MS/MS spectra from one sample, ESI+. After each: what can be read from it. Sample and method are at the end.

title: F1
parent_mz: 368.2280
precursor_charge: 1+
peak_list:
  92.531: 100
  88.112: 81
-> Ion formula probably C16H34NO8+. This ion alone may not settle the call. Much of the strong signal is not assigned to this ion. tR 18.5 min. CE 30.

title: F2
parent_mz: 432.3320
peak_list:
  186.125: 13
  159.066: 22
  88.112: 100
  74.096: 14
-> Ion formula probably C23H46NO6+. The call may need more than this one scan. (p = 0.69) The spectrum may be mixed. tR 18.5 min. CE 30.
Peaks:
159.066: C7H11O4+

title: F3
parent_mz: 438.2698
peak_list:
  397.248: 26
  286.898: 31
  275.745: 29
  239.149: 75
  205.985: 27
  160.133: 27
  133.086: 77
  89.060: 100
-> Ion formula probably C20H40NO9+. The call may need more than this one scan. (p = 0.78) The spectrum may be mixed. tR 18.5 min. CE 30.
Peaks:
89.060: C4H9O2+
133.086: C6H13O3+
160.133: C8H18NO2+
239.149: C10H23O6+

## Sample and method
Source: Caenorhabditis elegans
Mass spectrometer: Thermo Orbitrap ID-X Tribrid
Material: whole worms (day 1 adults)
Method: positive mode lipidomics, C18
Time: day 1 adult
Medium: NGM plates with OP50, 51 mM NaCl
Genotype: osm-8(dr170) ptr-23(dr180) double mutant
Sample metadata: sample source: C.Elegans tissue
Project: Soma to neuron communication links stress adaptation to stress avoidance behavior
